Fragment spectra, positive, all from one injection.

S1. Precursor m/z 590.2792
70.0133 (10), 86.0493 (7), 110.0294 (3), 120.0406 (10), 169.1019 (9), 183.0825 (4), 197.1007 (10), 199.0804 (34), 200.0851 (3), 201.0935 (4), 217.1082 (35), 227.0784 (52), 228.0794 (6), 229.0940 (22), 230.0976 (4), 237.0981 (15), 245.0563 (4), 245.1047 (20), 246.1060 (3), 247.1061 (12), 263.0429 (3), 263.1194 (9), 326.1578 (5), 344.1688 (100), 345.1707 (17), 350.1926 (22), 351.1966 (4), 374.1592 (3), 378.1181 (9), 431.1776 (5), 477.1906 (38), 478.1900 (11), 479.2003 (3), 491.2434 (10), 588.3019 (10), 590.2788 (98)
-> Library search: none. Formula candidates: C34H40NO8+ (90% of fragment height). Small ions: 169.1019 C13H13+. tR 3.0 min.

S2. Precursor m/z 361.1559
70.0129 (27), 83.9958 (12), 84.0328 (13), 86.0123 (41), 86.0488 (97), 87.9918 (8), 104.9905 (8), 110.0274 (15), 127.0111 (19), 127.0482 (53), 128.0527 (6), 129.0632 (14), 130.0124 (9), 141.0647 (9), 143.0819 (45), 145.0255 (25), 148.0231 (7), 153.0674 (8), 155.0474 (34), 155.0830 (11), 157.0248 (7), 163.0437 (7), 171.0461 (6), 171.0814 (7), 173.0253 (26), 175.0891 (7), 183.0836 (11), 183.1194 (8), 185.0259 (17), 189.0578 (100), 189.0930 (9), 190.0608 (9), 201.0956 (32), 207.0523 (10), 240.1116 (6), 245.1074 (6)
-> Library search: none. Formula: undetermined. tR 0.7 min.

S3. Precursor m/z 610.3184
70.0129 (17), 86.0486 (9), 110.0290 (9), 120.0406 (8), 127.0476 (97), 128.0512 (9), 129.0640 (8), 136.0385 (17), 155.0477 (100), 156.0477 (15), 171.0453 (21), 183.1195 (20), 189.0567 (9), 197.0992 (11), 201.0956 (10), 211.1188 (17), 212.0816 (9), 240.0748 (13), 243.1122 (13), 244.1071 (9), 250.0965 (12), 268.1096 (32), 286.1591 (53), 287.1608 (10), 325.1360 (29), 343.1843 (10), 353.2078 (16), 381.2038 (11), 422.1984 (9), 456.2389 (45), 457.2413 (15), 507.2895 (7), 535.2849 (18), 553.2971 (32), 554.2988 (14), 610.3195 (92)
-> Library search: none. Formula: undetermined. Losses from the precursor: C2H5NO2 to 535.2849. tR 2.5 min.

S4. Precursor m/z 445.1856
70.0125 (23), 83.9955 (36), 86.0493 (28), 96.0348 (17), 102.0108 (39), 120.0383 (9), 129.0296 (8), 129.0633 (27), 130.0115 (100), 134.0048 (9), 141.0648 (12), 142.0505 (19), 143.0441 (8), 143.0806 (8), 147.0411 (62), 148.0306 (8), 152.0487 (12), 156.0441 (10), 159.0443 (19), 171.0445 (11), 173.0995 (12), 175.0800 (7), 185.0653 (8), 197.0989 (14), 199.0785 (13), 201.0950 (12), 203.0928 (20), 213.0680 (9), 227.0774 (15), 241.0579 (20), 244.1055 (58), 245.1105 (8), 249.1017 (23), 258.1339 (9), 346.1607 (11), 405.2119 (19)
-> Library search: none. Formula: undetermined. Small ions: 143.0441 C5H7N2O3+. tR 2.1 min.

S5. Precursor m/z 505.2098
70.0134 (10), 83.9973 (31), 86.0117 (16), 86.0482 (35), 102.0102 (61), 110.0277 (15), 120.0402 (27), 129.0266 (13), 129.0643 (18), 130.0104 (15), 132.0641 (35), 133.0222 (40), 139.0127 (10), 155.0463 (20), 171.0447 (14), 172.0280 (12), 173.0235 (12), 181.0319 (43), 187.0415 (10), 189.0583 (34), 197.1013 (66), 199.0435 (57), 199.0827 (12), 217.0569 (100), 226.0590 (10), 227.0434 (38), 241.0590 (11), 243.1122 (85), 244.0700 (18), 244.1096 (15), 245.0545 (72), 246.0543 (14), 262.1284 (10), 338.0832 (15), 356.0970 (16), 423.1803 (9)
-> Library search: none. Formula: undetermined. Small ions: 139.0127 C5H3N2O3+, 132.0641 C5H10NO3+. tR 1.6 min.

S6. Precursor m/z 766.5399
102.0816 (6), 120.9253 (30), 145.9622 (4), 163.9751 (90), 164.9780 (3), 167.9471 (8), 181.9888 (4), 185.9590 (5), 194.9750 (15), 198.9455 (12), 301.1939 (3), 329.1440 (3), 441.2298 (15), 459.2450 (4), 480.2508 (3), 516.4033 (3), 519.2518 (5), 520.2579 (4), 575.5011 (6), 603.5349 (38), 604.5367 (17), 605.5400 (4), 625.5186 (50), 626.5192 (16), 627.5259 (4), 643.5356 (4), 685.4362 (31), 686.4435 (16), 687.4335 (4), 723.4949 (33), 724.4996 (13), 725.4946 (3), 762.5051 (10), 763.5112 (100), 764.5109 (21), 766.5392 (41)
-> C41H78NNaO8P+; most likely C41H78NO8P as [M+Na]+. No structure assigned. tR 7.2 min.

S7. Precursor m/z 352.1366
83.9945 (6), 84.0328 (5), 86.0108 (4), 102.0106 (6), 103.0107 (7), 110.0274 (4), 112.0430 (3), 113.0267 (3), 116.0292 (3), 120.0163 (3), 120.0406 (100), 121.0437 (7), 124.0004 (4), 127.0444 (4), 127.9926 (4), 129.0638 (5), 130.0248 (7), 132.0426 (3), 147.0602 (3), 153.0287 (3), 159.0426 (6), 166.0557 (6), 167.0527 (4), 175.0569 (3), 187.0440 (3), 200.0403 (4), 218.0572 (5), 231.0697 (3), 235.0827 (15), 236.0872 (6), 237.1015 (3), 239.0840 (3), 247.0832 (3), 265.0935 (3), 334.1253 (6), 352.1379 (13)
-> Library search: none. Formula candidates: C13H26N3O4S2+ (87% of fragment height). tR 1.5 min.

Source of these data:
Species: Pseudomonas fluorescens
Mass spectrometer: impact HD
Strain: DSM 106121
Setting: growth temperature 30 C
Extract: water
Medium: DSMZ medium 1
Project: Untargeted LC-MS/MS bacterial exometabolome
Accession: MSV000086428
